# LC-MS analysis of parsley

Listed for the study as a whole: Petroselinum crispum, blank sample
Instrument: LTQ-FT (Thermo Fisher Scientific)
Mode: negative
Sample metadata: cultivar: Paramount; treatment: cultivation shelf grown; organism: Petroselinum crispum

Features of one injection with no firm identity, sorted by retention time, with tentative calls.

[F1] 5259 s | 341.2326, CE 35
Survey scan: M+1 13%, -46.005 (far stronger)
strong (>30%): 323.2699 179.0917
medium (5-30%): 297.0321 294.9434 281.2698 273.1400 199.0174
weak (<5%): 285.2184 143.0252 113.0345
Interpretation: Tentative composition C19H33O5-. Much of the strong signal is not assigned to this ion.

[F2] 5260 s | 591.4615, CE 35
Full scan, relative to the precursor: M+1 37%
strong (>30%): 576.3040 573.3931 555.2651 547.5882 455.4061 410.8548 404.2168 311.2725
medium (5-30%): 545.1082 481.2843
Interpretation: Tentative composition C36H63O6-. This ion alone may not settle the call. Much of the strong signal is not assigned to this ion.

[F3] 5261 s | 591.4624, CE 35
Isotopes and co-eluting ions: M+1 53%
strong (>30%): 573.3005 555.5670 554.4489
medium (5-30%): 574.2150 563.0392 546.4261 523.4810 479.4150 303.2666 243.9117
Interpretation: Tentative composition C36H63O6-. Much of the strong signal is not assigned to this ion.

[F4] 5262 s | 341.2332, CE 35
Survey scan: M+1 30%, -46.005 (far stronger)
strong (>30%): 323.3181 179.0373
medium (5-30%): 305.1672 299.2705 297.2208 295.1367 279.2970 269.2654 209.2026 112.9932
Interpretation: Tentative composition C19H33O5-. Much of the strong signal is not assigned to this ion.

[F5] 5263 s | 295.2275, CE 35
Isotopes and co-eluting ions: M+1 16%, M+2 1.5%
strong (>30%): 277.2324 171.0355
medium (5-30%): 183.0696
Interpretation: Tentative composition C18H31O3-. A better scan would help confirm this. Much of the strong signal is not assigned to this ion.

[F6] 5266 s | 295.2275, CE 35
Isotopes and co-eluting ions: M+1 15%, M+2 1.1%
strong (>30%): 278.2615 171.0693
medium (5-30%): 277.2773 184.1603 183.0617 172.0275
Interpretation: Tentative composition C18H31O3-. Much of the strong signal is not assigned to this ion.

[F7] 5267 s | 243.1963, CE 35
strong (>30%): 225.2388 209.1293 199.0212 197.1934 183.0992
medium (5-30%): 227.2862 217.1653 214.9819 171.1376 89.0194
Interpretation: Tentative composition C14H27O3-. Much of the strong signal is not assigned to this ion.

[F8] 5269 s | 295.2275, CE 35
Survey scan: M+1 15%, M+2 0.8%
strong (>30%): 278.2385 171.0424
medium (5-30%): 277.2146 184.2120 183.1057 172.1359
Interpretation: Tentative composition C18H31O3-. Much of the strong signal is not assigned to this ion.

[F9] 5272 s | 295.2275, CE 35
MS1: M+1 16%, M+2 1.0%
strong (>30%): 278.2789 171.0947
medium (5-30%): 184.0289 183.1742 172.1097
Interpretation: Tentative composition C18H31O3-. Much of the strong signal is not assigned to this ion.

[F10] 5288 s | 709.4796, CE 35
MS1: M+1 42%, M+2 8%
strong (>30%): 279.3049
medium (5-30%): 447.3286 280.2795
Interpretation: Ranked ion formulas (unconfirmed): C42H65N2O7-, score 0.30.

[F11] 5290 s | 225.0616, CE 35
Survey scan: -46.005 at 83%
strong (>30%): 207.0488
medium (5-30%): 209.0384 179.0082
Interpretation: Tentative composition C7H13O8-.

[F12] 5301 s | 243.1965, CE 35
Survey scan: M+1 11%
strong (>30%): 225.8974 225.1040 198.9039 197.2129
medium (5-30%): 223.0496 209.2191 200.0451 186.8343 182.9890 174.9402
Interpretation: Tentative composition C14H27O3-. Much of the strong signal is not assigned to this ion.

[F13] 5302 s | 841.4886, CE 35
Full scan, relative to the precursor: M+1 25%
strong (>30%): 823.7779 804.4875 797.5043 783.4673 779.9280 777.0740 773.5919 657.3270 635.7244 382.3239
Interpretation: Tentative composition C44H71O15-. The selected precursor is its M+2 isotope peak.

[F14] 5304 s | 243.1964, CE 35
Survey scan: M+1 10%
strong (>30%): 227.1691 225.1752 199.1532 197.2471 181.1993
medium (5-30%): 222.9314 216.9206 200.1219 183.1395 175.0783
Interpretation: Tentative composition C14H27O3-. Much of the strong signal is not assigned to this ion.

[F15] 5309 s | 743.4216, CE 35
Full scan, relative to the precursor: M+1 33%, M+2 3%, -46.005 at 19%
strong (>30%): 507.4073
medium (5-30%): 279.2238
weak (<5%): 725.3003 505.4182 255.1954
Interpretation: Ranked ion formulas (unconfirmed): C32H64N4O13P-, score 0.32.

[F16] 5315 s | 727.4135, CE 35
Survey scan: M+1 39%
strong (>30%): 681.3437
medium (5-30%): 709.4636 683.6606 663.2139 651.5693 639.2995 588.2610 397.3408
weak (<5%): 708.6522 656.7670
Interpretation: Ranked ion formulas (unconfirmed): C45H57F2N2O2S-, score 0.09.

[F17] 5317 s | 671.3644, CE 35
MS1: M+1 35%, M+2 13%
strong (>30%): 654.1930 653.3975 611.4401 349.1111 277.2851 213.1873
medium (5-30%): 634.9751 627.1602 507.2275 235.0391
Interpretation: Tentative composition C34H55O13-. Much of the strong signal is not assigned to this ion.

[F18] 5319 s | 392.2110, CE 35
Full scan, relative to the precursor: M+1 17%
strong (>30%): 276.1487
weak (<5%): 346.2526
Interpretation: Ranked ion formulas (unconfirmed): C20H31N3O3P-, score 0.22.

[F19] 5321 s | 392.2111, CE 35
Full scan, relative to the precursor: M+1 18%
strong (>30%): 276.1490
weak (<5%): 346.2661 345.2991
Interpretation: Ranked ion formulas (unconfirmed): C21H31ClN3O2-, score 0.23; C20H31N3O3P-, score 0.12.

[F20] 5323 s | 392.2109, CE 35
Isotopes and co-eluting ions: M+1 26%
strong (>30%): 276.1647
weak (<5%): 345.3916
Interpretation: Ranked ion formulas (unconfirmed): C18H34NO6S-, score 0.19.

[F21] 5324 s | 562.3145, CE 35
strong (>30%): 365.3678 347.2949 [C23H39O2-]
medium (5-30%): 269.2293
weak (<5%): 431.1993
Interpretation: Tentative composition C27H49NO9P-. (p = 0.51) The spectrum may be mixed.

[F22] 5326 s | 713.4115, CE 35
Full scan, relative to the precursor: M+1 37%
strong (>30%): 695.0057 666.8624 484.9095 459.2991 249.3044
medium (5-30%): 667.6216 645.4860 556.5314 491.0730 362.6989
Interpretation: Tentative composition C37H61O13-. Much of the strong signal is not assigned to this ion.

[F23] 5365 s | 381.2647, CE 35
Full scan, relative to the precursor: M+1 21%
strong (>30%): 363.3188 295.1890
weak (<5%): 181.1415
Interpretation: Tentative composition C22H37O5-.

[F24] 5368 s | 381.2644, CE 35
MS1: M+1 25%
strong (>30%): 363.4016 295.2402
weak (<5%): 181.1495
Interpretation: Tentative composition C22H37O5-.

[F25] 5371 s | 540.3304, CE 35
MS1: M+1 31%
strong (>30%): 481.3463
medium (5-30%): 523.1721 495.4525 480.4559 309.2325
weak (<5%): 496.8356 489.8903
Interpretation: Ion formula C25H51NO9P-; adduct and structure open. A better scan would help confirm this. Much of the strong signal is not assigned to this ion.

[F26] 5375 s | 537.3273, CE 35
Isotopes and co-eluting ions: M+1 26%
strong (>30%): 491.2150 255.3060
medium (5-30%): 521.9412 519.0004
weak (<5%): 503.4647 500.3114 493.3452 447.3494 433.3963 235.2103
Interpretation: Tentative composition C26H49O11-. A better scan would help confirm this. Much of the strong signal is not assigned to this ion.

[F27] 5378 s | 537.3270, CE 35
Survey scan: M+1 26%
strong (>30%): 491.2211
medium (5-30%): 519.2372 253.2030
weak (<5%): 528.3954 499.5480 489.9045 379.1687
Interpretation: Tentative composition C26H49O11-. A better scan would help confirm this. Much of the strong signal is not assigned to this ion.

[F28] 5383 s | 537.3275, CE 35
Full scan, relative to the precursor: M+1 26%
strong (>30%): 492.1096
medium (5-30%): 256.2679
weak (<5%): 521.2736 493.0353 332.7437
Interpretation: Tentative composition C26H49O11-. A better scan would help confirm this. Much of the strong signal is not assigned to this ion.

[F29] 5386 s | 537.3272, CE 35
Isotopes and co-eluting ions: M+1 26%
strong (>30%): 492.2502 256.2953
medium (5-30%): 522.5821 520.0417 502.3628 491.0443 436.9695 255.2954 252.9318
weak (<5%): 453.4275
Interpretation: Tentative composition C26H49O11-. A better scan would help confirm this. Much of the strong signal is not assigned to this ion.

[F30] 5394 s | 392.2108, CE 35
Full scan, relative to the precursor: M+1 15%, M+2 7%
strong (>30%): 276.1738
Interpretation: Ranked ion formulas (unconfirmed): C20H31N3O3P-, score 0.30.

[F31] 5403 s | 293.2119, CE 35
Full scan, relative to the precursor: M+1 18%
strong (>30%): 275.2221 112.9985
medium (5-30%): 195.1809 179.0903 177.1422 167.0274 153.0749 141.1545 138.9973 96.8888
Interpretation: Tentative composition C18H29O3-. A better scan would help confirm this. Much of the strong signal is not assigned to this ion.

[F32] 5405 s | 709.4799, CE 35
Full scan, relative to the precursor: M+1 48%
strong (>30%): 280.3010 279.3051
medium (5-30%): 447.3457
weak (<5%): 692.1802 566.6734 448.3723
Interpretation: Ranked ion formulas (unconfirmed): C42H65N2O7-, score 0.44.

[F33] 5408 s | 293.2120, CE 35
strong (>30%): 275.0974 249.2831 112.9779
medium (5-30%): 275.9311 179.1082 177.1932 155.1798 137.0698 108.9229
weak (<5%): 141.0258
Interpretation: Tentative composition C18H29O3-. Much of the strong signal is not assigned to this ion.

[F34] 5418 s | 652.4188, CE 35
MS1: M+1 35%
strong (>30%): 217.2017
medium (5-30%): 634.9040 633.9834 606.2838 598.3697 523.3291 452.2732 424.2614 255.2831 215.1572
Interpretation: Tentative composition C32H63NO10P-. A better scan would help confirm this. Much of the strong signal is not assigned to this ion.
